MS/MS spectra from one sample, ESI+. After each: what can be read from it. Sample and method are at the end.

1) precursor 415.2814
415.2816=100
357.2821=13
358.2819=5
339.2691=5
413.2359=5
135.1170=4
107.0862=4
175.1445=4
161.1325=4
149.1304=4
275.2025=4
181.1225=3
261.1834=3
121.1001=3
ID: The ion is C24H40NaO4+. This scan alone may not settle the call. Retention time: 353 s.

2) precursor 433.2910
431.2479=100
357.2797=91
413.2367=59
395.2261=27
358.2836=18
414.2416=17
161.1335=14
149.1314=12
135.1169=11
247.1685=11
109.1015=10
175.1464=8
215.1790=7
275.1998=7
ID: Ion formula probably C24H42NaO5+. This ion alone may not settle the call. Some main peaks are unassigned, so the spectrum may be mixed. Retention time: 357 s.

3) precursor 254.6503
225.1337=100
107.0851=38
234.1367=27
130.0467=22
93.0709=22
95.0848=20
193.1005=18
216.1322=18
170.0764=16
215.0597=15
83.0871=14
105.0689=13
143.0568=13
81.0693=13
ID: Unassigned. Retention time: 359 s.

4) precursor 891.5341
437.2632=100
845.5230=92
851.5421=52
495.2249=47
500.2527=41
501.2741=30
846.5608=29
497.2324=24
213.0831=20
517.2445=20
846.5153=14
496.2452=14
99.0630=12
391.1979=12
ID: Neutral losses: CH3NO to 846.5153. Retention time: 361 s.

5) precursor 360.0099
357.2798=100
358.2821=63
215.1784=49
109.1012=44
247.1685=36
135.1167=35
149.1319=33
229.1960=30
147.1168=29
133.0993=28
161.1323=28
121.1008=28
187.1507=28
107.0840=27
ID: Fragments with one fitting formula: 149.1319 C11H17+, 147.1168 C11H15+, 135.1167 C10H15+, 121.1008 C9H13+, 109.1012 C8H13+. Retention time: 363 s.

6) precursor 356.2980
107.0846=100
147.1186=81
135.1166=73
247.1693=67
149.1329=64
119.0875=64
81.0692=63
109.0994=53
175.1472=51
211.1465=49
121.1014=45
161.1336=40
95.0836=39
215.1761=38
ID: Fragments with one fitting formula: 149.1329 C11H17+, 135.1166 C10H15+, 121.1014 C9H13+, 107.0846 C8H11+, 81.0692 C6H9+. Retention time: 366 s.

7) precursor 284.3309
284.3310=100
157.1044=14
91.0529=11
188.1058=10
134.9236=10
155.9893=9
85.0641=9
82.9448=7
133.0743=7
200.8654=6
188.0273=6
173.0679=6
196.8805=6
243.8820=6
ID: Ion formula probably C19H42N+. This scan alone may not settle the call. Retention time: 371 s.

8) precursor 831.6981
184.0751=100 "C12H10NO+"
87.1046=14
583.9020=11
707.0009=11
680.7797=9
730.8379=9
488.8762=8
621.5919=8 "C39H77N2O3+"
362.9237=8
654.6308=8
468.3334=8
493.0941=7
464.8304=7
162.0794=7
ID: Likely the lipid SM 42:1;O3 (C47H95N2O7P, [M+H]+). This scan alone may not settle the call. Confidence 0.75. Retention time: 374 s.

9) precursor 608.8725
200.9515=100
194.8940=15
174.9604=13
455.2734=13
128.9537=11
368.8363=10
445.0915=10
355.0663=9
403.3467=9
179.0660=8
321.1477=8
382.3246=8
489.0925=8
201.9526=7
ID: Likely inorganic or metal-containing ion. This scan alone may not settle the call. Confidence 0.62. Retention time: 386 s.

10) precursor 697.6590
360.3242=100
184.0711=20
361.3278=13
153.0909=12 "C9H13O2+"
347.2119=11
200.9457=11
485.4655=10
85.0980=9
90.9762=9
226.9383=9
344.9365=9
333.0745=8
663.1296=8
420.9409=8
ID: The ion is C44H86N2NaO2+. This scan alone may not settle the call. Confidence 0.96. Retention time: 390 s.

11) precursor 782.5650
184.0735=100
599.5062=18 "C39H67O4+"
86.0979=17
185.0791=13
320.8671=12
782.5759=12 "precursor"
725.5456=10
200.9512=10
601.5136=9
782.5602=9 "precursor"
723.4968=9 "C39H73NaO8P+"
446.8993=8
310.9278=8
722.5515=8
ID: Ion formula probably C42H82NNaO8P+. Likely class: Glycerophospholipids. Confidence 0.80. Retention time: 395 s.

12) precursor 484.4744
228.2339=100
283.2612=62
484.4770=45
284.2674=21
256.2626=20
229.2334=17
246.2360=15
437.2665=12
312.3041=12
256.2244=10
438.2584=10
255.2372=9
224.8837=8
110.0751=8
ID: Ion formula probably C30H62NO3+. This scan alone may not settle the call. Retention time: 399 s.

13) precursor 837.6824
184.0755=100 "C12H10NO+"
778.6077=71 "C44H86NNaO6P+"
226.9508=67
654.6124=55
656.6014=36
837.6805=31 "precursor"
655.6172=27
780.5928=22
781.5847=21
204.0897=16
185.0783=16
614.6132=15
86.0968=13 "C5H12N+"
146.9795=13
ID: Ion formula probably C47H95N2NaO6P+. Likely class: Sphingolipids. Confidence 0.58. Retention time: 399 s.

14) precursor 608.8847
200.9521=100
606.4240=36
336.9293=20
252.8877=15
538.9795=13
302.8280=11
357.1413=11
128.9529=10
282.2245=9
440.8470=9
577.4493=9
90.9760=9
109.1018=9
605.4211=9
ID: Likely inorganic or metal-containing ion. This scan alone may not settle the call. Confidence 0.78. Retention time: 399 s.

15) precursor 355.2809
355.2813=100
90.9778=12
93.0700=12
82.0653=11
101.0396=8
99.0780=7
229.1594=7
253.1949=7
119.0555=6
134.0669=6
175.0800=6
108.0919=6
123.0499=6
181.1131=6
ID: Fragments with one fitting formula: 93.0700 C7H9+, 82.0653 C5H8N+. Retention time: 403 s.

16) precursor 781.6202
184.0741=100 "C5H15NO4P+"
146.9811=45
598.5505=20
723.4822=14
310.9357=13
378.9162=11
600.5098=11 "C35H71NO4P+"
158.9636=9
599.4963=8
722.5472=8 "C42H77NO6P+"
97.1005=8 "C7H13+"
401.2384=7
780.0377=7
125.0005=7 "C2H6O4P+"
ID: Ion C45H86N2O6P+, likely [M+H]+ of C45H85N2O6P; structure open. Confidence 0.74. Retention time: 405 s.

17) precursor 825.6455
184.0733=100 "C5H15NO4P+"
766.5796=36
642.5797=29 "C42H76NO3+"
825.6411=20 "precursor"
86.0962=15 "C5H12N+"
352.9118=12
146.9820=10
488.8877=9
757.5620=8
216.9464=7
321.8786=7
687.6284=7
126.0537=7
243.0285=7
ID: Ion formula probably C47H90N2O7P+. Confidence 0.58. Retention time: 406 s.

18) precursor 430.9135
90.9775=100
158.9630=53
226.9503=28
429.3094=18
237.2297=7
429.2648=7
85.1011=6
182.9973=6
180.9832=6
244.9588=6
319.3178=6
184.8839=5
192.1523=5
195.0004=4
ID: Reads as salt cluster ion (C6H6O12Na7+). Confidence 0.84. Retention time: 409 s.

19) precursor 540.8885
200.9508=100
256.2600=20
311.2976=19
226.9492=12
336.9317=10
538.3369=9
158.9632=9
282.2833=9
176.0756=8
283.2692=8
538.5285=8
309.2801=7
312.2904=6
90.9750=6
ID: Likely inorganic or metal-containing ion. This scan alone may not settle the call. Confidence 0.70. Retention time: 409 s.

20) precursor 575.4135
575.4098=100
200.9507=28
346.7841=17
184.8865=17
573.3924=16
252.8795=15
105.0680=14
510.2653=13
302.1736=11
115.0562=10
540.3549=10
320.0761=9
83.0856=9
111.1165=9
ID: Fragments with one fitting formula: 111.1165 C8H15+, 83.0856 C6H11+. Retention time: 409 s.

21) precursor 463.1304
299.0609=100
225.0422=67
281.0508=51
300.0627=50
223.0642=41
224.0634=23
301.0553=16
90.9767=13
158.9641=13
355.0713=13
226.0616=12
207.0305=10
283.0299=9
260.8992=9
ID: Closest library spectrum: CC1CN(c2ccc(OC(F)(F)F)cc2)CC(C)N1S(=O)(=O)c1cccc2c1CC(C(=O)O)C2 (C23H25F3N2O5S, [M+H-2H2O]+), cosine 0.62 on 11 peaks; too weak to name it. Retention time: 409 s.

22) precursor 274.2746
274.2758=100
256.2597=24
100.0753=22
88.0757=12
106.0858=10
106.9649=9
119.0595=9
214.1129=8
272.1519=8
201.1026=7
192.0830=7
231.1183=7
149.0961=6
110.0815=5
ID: Ion formula probably C16H36NO2+. Retention time: 411 s.

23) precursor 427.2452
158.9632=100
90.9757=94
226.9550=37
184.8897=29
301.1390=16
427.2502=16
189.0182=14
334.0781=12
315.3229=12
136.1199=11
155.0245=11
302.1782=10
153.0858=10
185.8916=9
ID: Ion formula probably C24H36NaO5+. This scan alone may not settle the call. Some main peaks are unassigned, so the spectrum may be mixed. Retention time: 413 s.

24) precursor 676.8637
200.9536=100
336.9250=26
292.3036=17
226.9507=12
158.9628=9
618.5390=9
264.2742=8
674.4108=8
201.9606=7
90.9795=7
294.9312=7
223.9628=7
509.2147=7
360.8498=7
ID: Likely inorganic or metal-containing ion. This scan alone may not settle the call. Confidence 0.78. Retention time: 414 s.

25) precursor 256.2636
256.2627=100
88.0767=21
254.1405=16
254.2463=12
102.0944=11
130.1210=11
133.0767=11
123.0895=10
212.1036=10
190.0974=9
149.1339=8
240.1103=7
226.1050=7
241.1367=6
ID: The ion is C16H34NO+. This scan alone may not settle the call. Retention time: 415 s.

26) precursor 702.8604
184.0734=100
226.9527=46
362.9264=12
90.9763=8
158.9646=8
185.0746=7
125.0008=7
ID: Reads as salt cluster ion (C7H14O21P2Na9+). This scan alone may not settle the call. Confidence 0.80. Retention time: 417 s.

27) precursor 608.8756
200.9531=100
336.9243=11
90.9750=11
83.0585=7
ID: Likely inorganic or metal-containing ion. Confidence 0.80. Retention time: 418 s.

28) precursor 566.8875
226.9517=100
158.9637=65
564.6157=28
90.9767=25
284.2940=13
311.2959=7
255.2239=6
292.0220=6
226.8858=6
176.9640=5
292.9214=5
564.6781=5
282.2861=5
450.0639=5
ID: Likely inorganic or metal-containing ion. Confidence 0.80. Retention time: 419 s.

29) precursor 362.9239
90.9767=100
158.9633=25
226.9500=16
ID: Likely inorganic or metal-containing ion. Confidence 0.80. Retention time: 421 s.

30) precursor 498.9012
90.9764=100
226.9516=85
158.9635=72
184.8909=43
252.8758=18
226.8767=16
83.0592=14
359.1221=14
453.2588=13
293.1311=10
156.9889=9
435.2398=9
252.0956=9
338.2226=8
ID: Likely inorganic or metal-containing ion. Confidence 0.80. Retention time: 421 s.

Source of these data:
Acquired on: maXis
Run type: medium control
Time: 72 h anaerobic incubation
Strain: Fusobacterium sp. CM22
Medium: fecal culture medium with bile salts
Extract: methanol
Method: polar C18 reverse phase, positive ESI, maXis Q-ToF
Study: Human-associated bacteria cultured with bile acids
